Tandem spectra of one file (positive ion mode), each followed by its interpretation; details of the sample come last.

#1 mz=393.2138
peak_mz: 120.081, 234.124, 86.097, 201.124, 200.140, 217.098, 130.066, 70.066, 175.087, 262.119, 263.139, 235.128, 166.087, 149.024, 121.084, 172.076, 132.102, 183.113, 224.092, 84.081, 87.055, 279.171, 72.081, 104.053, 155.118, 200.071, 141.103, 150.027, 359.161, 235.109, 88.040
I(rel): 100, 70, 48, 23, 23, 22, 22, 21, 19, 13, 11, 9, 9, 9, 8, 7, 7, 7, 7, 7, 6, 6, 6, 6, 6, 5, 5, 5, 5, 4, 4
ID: [M+H]+ of C19H28N4O5; a weak lead is Asn-Phe-Leu, CC(C)CC(NC(=O)C(Cc1ccccc1)NC(=O)C(N)CC(N)=O)C(=O)O or something close to it. Estimated probability 0.52.
Chance of each structure for C19H28N4O5 [M+H]+: Asn-Phe-Leu, CC(C)CC(NC(=O)C(Cc1ccccc1)NC(=O)C(N)CC(N)=O)C(=O)O (32%); Asn-Phe-Ile, CCC(C)C(NC(=O)C(Cc1ccccc1)NC(=O)C(N)CC(N)=O)C(=O)O (9%); something else (59%)
Peaks: 70.066: C4H8N+; 72.081: C4H10N+; 84.081: C5H10N+; 86.097: C5H12N+; 87.055: C3H7N2O+; 88.040: C3H6NO2+; 120.081: C8H10N+; 130.066: C9H8N+; 132.102: C6H14NO2+; 141.103: C7H13N2O+; 149.024: C8H5O3+; 155.118: C8H15N2O+; 166.087: C9H12NO2+; 172.076: C11H10NO+; 175.087: C10H11N2O+; 183.113: C9H15N2O2+; 200.071: C12H10NO2+; 200.140: C9H18N3O2+; 201.124: C9H17N2O3+; 217.098: C12H13N2O2+; 224.092: C11H14NO4+; 234.124: C12H16N3O2+; 235.109: C12H15N2O3+; 262.119: C13H16N3O3+; 263.139: C14H19N2O3+; 279.171: C15H23N2O3+

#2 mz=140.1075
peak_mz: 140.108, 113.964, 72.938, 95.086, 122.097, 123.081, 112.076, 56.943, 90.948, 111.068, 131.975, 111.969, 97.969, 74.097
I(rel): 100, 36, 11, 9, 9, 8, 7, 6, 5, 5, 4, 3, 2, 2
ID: Ion formula probably C8H14NO+.

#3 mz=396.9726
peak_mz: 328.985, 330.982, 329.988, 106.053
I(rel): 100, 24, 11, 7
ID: Likely inorganic or metal-containing ion. Estimated probability 0.80.

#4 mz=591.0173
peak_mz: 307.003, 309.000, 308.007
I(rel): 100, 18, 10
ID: Ion formula C20H18Cl2N8NaO4S2+; adduct and structure open. Likely class: Benzene and substituted derivatives. Estimated probability 0.97.

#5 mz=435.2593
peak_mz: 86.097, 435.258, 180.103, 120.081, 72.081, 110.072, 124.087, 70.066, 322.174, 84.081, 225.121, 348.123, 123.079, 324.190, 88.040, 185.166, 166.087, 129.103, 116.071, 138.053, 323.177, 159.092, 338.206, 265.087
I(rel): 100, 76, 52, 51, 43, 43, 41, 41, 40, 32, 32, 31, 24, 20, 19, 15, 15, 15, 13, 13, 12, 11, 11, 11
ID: Fragments with one fitting formula: 166.087 C9H12NO2+, 159.092 C10H11N2+, 129.103 C6H13N2O+, 124.087 C6H10N3+, 120.081 C8H10N+, 116.071 C5H10NO2+, 110.072 C5H8N3+, 88.040 C3H6NO2+, 86.097 C5H12N+, 84.081 C5H10N+, 72.081 C4H10N+, 70.066 C4H8N+. No confident formula. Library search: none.

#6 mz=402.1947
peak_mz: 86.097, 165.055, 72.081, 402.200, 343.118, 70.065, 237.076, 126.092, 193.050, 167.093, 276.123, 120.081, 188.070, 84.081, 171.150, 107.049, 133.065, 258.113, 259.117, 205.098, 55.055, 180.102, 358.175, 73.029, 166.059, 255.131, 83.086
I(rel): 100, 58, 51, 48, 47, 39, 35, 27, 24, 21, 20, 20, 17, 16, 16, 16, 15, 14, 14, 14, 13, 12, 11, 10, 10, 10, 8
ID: Fragments with one fitting formula: 171.150 C9H19N2O+, 167.093 C7H11N4O+, 126.092 C7H12NO+, 120.081 C8H10N+, 107.049 C7H7O+, 86.097 C5H12N+, 84.081 C5H10N+, 83.086 C6H11+, 73.029 C3H5O2+, 72.081 C4H10N+, 70.065 C4H8N+, 55.055 C4H7+. No confident formula. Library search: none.

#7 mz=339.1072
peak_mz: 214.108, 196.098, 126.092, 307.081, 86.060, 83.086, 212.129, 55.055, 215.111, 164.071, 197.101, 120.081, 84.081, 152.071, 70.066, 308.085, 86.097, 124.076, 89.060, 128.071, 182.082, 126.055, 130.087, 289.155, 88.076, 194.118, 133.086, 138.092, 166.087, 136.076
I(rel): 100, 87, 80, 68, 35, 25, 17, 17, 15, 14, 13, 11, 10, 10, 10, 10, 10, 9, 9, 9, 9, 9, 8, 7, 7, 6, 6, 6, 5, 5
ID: Ion C15H16N4NaO4+, likely [M+Na]+ of C15H16N4O4; structure open. Another ion of the same compound would help confirm this. Estimated probability 0.89.
Peaks: 55.055: C4H7+; 70.066: C4H8N+; 83.086: C6H11+; 84.081: C5H10N+; 86.060: C4H8NO+; 86.097: C5H12N+; 88.076: C4H10NO+; 120.081: C8H10N+; 124.076: C7H10NO+; 126.055: C6H8NO2+; 126.092: C7H12NO+; 128.071: C6H10NO2+; 130.087: C6H12NO2+; 136.076: C8H10NO+; 138.092: C8H12NO+; 152.071: C8H10NO2+; 164.071: C9H10NO2+; 166.087: C9H12NO2+; 182.082: C9H12NO3+; 196.098: C10H14NO3+; 307.081: C14H12N4NaO3+ (loss of CH4O)

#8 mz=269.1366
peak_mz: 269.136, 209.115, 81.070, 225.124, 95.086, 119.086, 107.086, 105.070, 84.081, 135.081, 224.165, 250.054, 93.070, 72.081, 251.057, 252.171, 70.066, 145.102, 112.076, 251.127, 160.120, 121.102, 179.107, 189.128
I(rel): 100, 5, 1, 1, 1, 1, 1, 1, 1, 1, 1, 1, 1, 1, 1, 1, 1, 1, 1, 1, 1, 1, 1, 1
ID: Precursor loses H2O to 251.127, C2H4O2 to 209.115. Fragments with one fitting formula: 145.102 C11H13+, 119.086 C9H11+, 112.076 C6H10NO+, 107.086 C8H11+, 105.070 C8H9+, 95.086 C7H11+, 93.070 C7H9+, 84.081 C5H10N+, 81.070 C6H9+, 72.081 C4H10N+, 70.066 C4H8N+. No confident formula. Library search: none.

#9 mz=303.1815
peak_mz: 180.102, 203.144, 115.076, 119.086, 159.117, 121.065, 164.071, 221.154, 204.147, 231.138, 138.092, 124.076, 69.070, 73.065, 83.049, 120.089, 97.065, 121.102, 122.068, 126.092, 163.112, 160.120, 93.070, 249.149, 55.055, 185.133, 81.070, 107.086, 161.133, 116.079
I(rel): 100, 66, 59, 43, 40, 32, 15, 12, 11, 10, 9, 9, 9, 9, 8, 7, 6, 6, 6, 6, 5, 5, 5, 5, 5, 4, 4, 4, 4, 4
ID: Fragments with one fitting formula: 159.117 C12H15+, 138.092 C8H12NO+, 126.092 C7H12NO+, 124.076 C7H10NO+, 121.102 C9H13+, 115.076 C6H11O2+, 97.065 C6H9O+, 93.070 C7H9+, 83.049 C5H7O+, 73.065 C4H9O+, 69.070 C5H9+. Formula candidates: C16H23N4O2+ (score 0.12, explains 93%). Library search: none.

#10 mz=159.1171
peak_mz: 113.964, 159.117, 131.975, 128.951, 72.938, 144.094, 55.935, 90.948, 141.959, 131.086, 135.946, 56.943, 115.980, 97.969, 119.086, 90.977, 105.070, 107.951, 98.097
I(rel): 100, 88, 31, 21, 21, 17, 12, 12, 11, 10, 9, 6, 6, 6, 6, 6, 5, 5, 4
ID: Ion formula C12H15+; adduct and structure open. Possibly formed in the source. Some main peaks are unassigned, so the spectrum may be mixed.

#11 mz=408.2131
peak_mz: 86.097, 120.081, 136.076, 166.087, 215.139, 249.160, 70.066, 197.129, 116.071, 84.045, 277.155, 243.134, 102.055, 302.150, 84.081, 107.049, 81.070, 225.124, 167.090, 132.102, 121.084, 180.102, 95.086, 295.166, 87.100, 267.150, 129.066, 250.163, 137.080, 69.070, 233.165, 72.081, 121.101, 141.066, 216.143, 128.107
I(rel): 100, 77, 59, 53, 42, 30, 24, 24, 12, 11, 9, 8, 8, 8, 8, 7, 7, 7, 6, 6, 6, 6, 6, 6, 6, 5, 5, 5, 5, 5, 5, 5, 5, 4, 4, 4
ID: [M+H]+ of C20H29N3O6; a weak lead is Glu-Ile-Phe, CCC(C)C(NC(=O)C(N)CCC(=O)O)C(=O)NC(Cc1ccccc1)C(=O)O or something close to it. Estimated probability 0.52.
Chance of each structure for C20H29N3O6 [M+H]+: Glu-Ile-Phe, CCC(C)C(NC(=O)C(N)CCC(=O)O)C(=O)NC(Cc1ccccc1)C(=O)O (14%); Glu-Leu-Phe, CC(C)CC(NC(=O)C(N)CCC(=O)O)C(=O)NC(Cc1ccccc1)C(=O)O (3%); something else (83%)
Peaks: 69.070: C5H9+; 70.066: C4H8N+; 72.081: C4H10N+; 81.070: C6H9+; 84.045: C4H6NO+; 84.081: C5H10N+; 86.097: C5H12N+; 95.086: C7H11+; 102.055: C4H8NO2+; 107.049: C7H7O+; 116.071: C5H10NO2+; 120.081: C8H10N+; 121.101: C9H13+; 128.107: C7H14NO+; 129.066: C5H9N2O2+; 132.102: C6H14NO2+; 136.076: C8H10NO+; 141.066: C6H9N2O2+; 166.087: C9H12NO2+; 180.102: C10H14NO2+; 197.129: C10H17N2O2+; 215.139: C10H19N2O3+; 225.124: C11H17N2O3+; 233.165: C14H21N2O+; 243.134: C11H19N2O4+; 249.160: C14H21N2O2+; 267.150: C17H19N2O+; 277.155: C15H21N2O3+; 295.166: C15H23N2O4+; 302.150: C16H20N3O3+

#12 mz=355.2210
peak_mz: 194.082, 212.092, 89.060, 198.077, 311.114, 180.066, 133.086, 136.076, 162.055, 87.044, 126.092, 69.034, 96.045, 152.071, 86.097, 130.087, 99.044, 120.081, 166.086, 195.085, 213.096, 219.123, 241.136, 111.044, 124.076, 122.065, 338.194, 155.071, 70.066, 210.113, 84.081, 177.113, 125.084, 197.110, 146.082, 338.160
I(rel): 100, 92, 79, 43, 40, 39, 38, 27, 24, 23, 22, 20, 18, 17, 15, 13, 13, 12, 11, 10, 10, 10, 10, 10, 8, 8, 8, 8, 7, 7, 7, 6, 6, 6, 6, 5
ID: Fragments with one fitting formula: 155.071 C8H11O3+, 152.071 C8H10NO2+, 146.082 C6H12NO3+, 136.076 C8H10NO+, 133.086 C6H13O3+, 130.087 C6H12NO2+, 126.092 C7H12NO+, 124.076 C7H10NO+, 120.081 C8H10N+, 111.044 C6H7O2+, 99.044 C5H7O2+, 96.045 C5H6NO+, 89.060 C4H9O2+, 87.044 C4H7O2+, 86.097 C5H12N+, 84.081 C5H10N+, 70.066 C4H8N+, 69.034 C4H5O+. No confident formula. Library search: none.

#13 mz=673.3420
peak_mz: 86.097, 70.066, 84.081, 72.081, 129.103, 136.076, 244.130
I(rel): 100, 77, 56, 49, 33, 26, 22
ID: Fragments with one fitting formula: 136.076 C8H10NO+, 129.103 C6H13N2O+, 86.097 C5H12N+, 84.081 C5H10N+, 72.081 C4H10N+, 70.066 C4H8N+. No confident formula. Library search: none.

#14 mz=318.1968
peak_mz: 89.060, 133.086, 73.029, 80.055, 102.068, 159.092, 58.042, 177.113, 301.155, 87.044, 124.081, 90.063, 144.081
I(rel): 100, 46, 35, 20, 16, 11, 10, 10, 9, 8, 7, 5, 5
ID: Fragments with one fitting formula: 159.092 C10H11N2+, 89.060 C4H9O2+, 87.044 C4H7O2+, 73.029 C3H5O2+. No confident formula. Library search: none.

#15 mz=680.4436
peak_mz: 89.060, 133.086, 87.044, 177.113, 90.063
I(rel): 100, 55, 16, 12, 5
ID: Ion C30H66NO15+, likely [M+NH4]+ of C30H62O15; structure open. Likely class: Organooxygen compounds. Estimated probability 0.87.
Chance of each structure for C30H62O15 [M+NH4]+: CCOCCOCCOCCOCCOCCOCCOCCOCCOCCOCCOCCOCCOCCOCCO (43%); OCCOCCOCCOCCOCCOCCOCCCCOCCOCCOCCOCCOCCOCCOCCO (17%); something else (40%)
Peaks: 87.044: C4H7O2+; 89.060: C4H9O2+; 133.086: C6H13O3+; 177.113: C8H17O4+

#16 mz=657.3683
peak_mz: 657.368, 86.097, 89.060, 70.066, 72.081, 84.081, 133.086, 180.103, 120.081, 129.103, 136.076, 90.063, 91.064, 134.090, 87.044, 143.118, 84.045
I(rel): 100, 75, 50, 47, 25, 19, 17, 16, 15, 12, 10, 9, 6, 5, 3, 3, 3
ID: Fragments with one fitting formula: 136.076 C8H10NO+, 133.086 C6H13O3+, 129.103 C6H13N2O+, 120.081 C8H10N+, 89.060 C4H9O2+, 86.097 C5H12N+, 84.081 C5H10N+, 72.081 C4H10N+, 70.066 C4H8N+. No confident formula. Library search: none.
